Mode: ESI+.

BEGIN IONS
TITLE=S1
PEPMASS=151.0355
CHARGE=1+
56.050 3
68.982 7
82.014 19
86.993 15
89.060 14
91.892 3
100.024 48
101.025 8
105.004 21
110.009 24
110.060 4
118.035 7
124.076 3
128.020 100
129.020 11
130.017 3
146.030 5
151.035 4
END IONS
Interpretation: Likely magnesium adduct ion: MgC5H7N2O2+. Confidence 0.79. Elutes at 4.6 min.

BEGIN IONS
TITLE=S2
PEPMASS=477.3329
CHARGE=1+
53.037 2
67.055 3
69.070 3
81.070 2
85.029 4 C4H5O2+
89.060 3
93.070 1
95.061 2
95.086 2
105.070 1
107.086 2
109.101 1
133.086 1
141.066 100 C6H9N2O2+
142.070 7
417.311 11 C25H41N2O3+ (C2H4O2 lost)
418.314 3
477.333 36 C27H45N2O5+ (precursor)
END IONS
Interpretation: Tentative composition C27H45N2O5+. This scan alone may not settle the call. Confidence 0.80. Elutes at 4.6 min.

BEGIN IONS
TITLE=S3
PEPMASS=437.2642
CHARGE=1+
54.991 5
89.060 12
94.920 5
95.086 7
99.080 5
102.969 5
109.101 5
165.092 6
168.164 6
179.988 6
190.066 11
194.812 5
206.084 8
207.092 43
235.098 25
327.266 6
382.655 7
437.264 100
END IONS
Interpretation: By mass alone: 165.092 C10H13O2+, 109.101 C8H13+, 99.080 C6H11O+, 95.086 C7H11+, 89.060 C4H9O2+. Elutes at 4.6 min.

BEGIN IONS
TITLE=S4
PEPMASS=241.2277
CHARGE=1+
55.055 9 C4H7+ (C10H22N2O lost)
57.070 14 C4H9+ (C10H20N2O lost)
61.040 7
69.070 27 C5H9+ (C9H20N2O lost)
71.086 9 C5H11+ (C9H18N2O lost)
73.040 47 C2H5N2O+ (C12H24 lost)
83.086 20 C6H11+ (C8H18N2O lost)
93.070 7 C7H9+ (C7H20N2O lost)
95.086 9 C7H11+ (C7H18N2O lost)
97.065 9 C6H9O+ (C8H20N2 lost)
97.101 14 C7H13+ (C7H16N2O lost)
106.951 9
109.101 7 C8H13+ (C6H16N2O lost)
119.086 7 C9H11+ (C5H18N2O lost)
159.969 7
198.223 39 C13H28N+ (HNCO lost)
199.226 8
241.228 100 C14H29N2O+ (precursor)
END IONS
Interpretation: Ion C14H29N2O+, likely [M+H]+ of C14H28N2O; structure open. Confidence 0.86. Elutes at 4.6 min.
Possible structures for C14H28N2O [M+H]+ (probability): 5,5-dipentyl-1,3-diazinan-2-one, CCCCCC1(CCCCC)CNC(=O)NC1: 0.08; 4-undecylimidazolidin-2-one, CCCCCCCCCCCC1CNC(=O)N1: 0.08; something else: 0.84

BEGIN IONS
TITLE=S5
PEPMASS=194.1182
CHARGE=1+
58.066 22 C3H8N+ (C8H8O2 lost)
73.029 5 C3H5O2+ (C8H11N lost)
87.044 4 C4H7O2+ (C7H9N lost)
89.060 35
91.892 3
93.070 4 C7H9+ (C4H7NO2 lost)
107.049 3 C7H7O+ (C4H9NO lost)
112.006 3
121.101 3 C9H13+ (C2H3NO2 lost)
130.017 6
131.951 3
133.086 10
135.044 49 C8H7O2+ (C3H9N lost)
135.117 27 C10H15+ (CHNO2 lost)
136.048 5
136.121 3
177.091 3 C11H13O2+ (NH3 lost)
194.118 100 C11H16NO2+ (precursor)
END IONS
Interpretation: Tentative composition C11H16NO2+. Confidence 0.80. Elutes at 4.6 min.
Possible structures (probability): (3-carboxyphenyl)methyl-trimethylazanium, C[N+](C)(C)Cc1cccc(C(=O)O)c1 as [M]+: 0.30; (4-carboxyphenyl)methyl-trimethylazanium, C[N+](C)(C)Cc1ccc(C(=O)O)cc1 as [M]+: 0.17; 1,3-Benzodioxolylbutanamine, CCC(N)Cc1ccc2c(c1)OCO2 as [M+H]+: 0.07; something else: 0.46

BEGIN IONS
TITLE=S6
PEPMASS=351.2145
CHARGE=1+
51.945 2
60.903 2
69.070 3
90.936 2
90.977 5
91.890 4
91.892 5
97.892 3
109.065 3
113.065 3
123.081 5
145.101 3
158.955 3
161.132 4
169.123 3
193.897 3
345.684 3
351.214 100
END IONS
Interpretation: Tentative composition C18H32NaO5+. This ion alone may not settle the call. Elutes at 4.6 min.

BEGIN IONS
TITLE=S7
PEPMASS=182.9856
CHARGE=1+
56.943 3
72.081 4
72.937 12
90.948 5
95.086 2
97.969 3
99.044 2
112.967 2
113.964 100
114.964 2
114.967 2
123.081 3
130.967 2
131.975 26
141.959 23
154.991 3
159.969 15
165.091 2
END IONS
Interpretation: Likely inorganic or metal-containing ion. Confidence 0.80. Elutes at 4.6 min.

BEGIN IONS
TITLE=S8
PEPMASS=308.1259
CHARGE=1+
71.050 7 C4H7O+
85.065 8 C5H9O+
109.101 56 C8H13+ (C9H6NNaO3 lost)
123.081 11 C8H11O+ (C9H8NNaO2 lost)
125.096 9 C8H13O+ (C9H6NNaO2 lost)
127.112 66 C8H15O+ (C9H4NNaO2 lost)
134.097 100 C9H12N+ (C8H7NaO3 lost)
135.100 9
147.044 6 C9H7O2+ (C8H12NNaO lost)
149.133 6 C11H17+ (C6H2NNaO3 lost)
151.112 11 C10H15O+ (C7H4NNaO2 lost)
186.128 10 C13H16N+ (C4H3NaO3 lost)
191.143 7
209.154 34
227.164 32
272.201 14
290.212 11
308.126 6 C17H19NNaO3+ (precursor)
END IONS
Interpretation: Tentative composition C17H19NNaO3+. This scan alone may not settle the call. Confidence 0.75. Elutes at 4.6 min.

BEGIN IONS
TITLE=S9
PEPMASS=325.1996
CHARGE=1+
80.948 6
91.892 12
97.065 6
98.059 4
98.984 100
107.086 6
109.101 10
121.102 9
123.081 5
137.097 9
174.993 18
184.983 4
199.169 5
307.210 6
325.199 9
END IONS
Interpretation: By mass alone: 137.097 C9H13O+, 123.081 C8H11O+, 121.102 C9H13+, 109.101 C8H13+, 107.086 C8H11+, 97.065 C6H9O+. Elutes at 4.7 min.

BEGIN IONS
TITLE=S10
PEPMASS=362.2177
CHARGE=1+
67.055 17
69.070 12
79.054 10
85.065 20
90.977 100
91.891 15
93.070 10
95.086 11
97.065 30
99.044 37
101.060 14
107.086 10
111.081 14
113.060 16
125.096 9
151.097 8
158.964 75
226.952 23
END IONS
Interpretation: Tentative composition C17H32NO7+. This scan alone may not settle the call. Much of the strong signal is not assigned to this ion. Elutes at 4.7 min.

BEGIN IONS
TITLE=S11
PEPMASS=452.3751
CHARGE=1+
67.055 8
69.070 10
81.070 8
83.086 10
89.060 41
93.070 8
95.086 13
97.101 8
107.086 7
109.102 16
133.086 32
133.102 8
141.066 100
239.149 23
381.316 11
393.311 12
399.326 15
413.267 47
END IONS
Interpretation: Tentative composition C27H50NO4+. This scan alone may not settle the call. Much of the strong signal is not assigned to this ion. Elutes at 4.7 min.

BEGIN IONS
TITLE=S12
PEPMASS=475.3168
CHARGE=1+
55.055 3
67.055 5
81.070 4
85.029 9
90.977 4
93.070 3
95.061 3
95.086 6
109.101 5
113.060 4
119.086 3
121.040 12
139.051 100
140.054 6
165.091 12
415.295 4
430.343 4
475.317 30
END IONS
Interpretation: Tentative formulas, best first: C27H43N2O5+ (score 0.62, explains 87%). Under C27H43N2O5+: assigned ions: 165.091 C10H13O2+, 139.051 C6H7N2O2+, 121.040 C6H5N2O+, 109.101 C8H13+, 95.086 C7H11+, 85.029 C4H5O2+, 67.055 C5H7+. Elutes at 4.7 min.

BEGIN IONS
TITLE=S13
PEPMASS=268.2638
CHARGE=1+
55.055 12 C4H7+
57.070 19 C4H9+
60.045 20 C2H6NO+
61.040 25
69.070 53 C5H9+ (C12H25NO lost)
71.086 12 C5H11+ (C12H23NO lost)
73.040 100
83.086 55 C6H11+ (C11H23NO lost)
85.101 10 C6H13+ (C11H21NO lost)
90.977 10
95.086 14 C7H11+ (C10H23NO lost)
97.101 35 C7H13+ (C10H21NO lost)
109.101 13 C8H13+ (C9H21NO lost)
111.117 16 C8H15+ (C9H19NO lost)
125.133 8 C9H17+ (C8H17NO lost)
135.117 9 C10H15+ (C7H19NO lost)
226.253 54 C15H32N+ (C2H2O lost)
268.264 80 C17H34NO+ (precursor)
END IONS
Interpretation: The ion is C17H34NO+. This scan alone may not settle the call. Confidence 0.98. Elutes at 4.8 min.
Possible structures for C17H33NO [M+H]+ (probability): N-[(E)-pentadec-2-enyl]acetamide, CCCCCCCCCCCCC=CCNC(C)=O: 0.11; something else: 0.89

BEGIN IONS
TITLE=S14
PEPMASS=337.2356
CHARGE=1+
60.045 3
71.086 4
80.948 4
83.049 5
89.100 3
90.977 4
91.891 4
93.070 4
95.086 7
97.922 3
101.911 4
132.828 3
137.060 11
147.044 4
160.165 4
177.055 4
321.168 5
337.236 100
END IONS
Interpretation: Tentative composition C18H34NaO4+. This scan alone may not settle the call. Elutes at 4.8 min.

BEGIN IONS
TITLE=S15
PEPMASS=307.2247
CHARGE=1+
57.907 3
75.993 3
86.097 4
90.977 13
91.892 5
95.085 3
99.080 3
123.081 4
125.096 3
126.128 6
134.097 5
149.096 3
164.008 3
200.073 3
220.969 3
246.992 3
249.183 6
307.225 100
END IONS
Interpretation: By mass alone: 126.128 C8H16N+, 125.096 C8H13O+, 99.080 C6H11O+, 95.085 C7H11+, 86.097 C5H12N+. Elutes at 4.8 min.

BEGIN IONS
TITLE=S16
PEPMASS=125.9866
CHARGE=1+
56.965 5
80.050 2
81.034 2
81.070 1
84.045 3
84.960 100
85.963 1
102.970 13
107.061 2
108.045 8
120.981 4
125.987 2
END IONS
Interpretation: Likely calcium adduct ion: CaC3H4NO2+. Confidence 0.65. Elutes at 4.8 min.

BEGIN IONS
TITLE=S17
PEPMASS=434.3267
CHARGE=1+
67.895 6
69.070 12 C5H9+
81.070 6 C6H9+
83.952 6
89.060 12
90.977 28
107.086 11 C8H11+
109.102 7 C8H13+
119.086 100 C9H11+
120.089 69
121.093 9
135.081 18 C9H11O+
136.084 20
220.934 18
287.018 7
288.922 8
331.224 9
426.444 8
END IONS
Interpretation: Tentative composition C26H44NO4+. This scan alone may not settle the call. Confidence 0.76. Elutes at 4.8 min.

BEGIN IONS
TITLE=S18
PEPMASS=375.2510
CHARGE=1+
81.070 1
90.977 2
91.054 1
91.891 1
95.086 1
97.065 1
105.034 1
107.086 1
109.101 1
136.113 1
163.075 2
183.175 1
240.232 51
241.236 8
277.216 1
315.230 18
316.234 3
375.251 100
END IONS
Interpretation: Tentative composition C21H36NaO4+. Elutes at 4.8 min.

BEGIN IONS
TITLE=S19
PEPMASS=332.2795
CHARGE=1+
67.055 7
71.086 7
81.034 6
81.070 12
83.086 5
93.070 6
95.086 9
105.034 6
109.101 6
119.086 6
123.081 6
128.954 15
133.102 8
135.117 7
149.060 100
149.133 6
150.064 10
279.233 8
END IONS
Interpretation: Ion C18H38NO4+, likely [M+NH4]+ of C18H34O4; structure open. Elutes at 4.8 min.

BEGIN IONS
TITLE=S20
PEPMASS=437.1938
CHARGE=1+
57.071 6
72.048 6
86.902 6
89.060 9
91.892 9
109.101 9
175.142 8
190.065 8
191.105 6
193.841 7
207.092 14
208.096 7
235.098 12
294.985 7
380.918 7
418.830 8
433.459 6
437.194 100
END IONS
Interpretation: Tentative composition C24H30NaO6+. This scan alone may not settle the call. Elutes at 4.9 min.

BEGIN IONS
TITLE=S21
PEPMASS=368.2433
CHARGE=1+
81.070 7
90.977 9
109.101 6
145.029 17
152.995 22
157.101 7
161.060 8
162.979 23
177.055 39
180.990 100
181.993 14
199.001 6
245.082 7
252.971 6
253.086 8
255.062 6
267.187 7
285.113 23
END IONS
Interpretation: Tentative composition C20H34NO5+. Much of the strong signal is not assigned to this ion. Elutes at 4.9 min.

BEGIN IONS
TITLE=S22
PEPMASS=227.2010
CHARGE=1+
67.055 5 C5H7+ (C9H20O2 lost)
69.070 12 C5H9+ (C9H18O2 lost)
81.070 9 C6H9+ (C8H18O2 lost)
83.086 9 C6H11+ (C8H16O2 lost)
85.065 5 C5H9O+ (C9H18O lost)
90.977 100
95.086 21 C7H11+ (C7H16O2 lost)
107.086 6 C8H11+ (C6H16O2 lost)
109.101 23 C8H13+ (C6H14O2 lost)
121.101 10 C9H13+ (C5H14O2 lost)
123.117 6 C9H15+ (C5H12O2 lost)
135.117 10
149.133 10 C11H17+ (C3H10O2 lost)
151.148 16 C11H19+ (C3H8O2 lost)
158.964 6
175.149 5 C13H19+ (CH8O2 lost)
191.180 11 C14H23+ (2 H2O lost)
209.154 6
END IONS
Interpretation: Ion C14H27O2+, likely [M+H]+ of C14H26O2; structure open. Confidence 0.91. Elutes at 4.9 min.

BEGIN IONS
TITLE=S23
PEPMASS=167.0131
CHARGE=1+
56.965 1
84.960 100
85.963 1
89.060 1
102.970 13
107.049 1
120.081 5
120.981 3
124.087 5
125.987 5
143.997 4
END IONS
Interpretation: Likely inorganic or metal-containing ion. Confidence 0.80. Elutes at 4.9 min.

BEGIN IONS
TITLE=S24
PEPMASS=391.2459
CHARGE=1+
57.070 11 C4H9+
71.086 16 C5H11+
83.086 1
90.977 2
91.891 2
95.086 2
109.102 2
117.121 1
133.102 2
149.024 100 C8H5O3+
150.027 10
167.034 10 C8H7O4+
269.730 1
283.029 1
309.259 2
314.815 1
331.225 4 C19H32NaO3+ (C2H4O2 lost)
391.246 26 C21H36NaO5+ (precursor)
END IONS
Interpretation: Ion C21H36NaO5+, likely [M+Na]+ of C21H36O5; structure open. This scan alone may not settle the call. Confidence 0.75. Elutes at 4.9 min.

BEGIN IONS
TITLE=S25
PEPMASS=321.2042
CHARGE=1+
73.065 4
81.070 3
90.977 3
93.070 5 C7H9+
95.086 6 C7H11+
97.065 4 C6H9O+
99.013 3
99.080 3
107.086 3
109.102 5 C8H13+
121.101 4
153.092 4
199.170 100 C12H23O2+ (C5H7NaO2 lost)
200.173 6
226.918 3
259.170 13
264.163 3
321.204 68 C17H30NaO4+ (precursor)
END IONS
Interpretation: Ion C17H30NaO4+, likely [M+Na]+ of C17H30O4; structure open. This ion alone may not settle the call. Confidence 0.90. Elutes at 4.9 min.

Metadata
Organism or sample type: Homo sapiens
MS platform: Q Exactive
Study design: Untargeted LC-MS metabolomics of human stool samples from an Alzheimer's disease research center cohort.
Material: stool
Title: U19 Stanford ADRC Samples
Keywords: metabolomics, stool samples
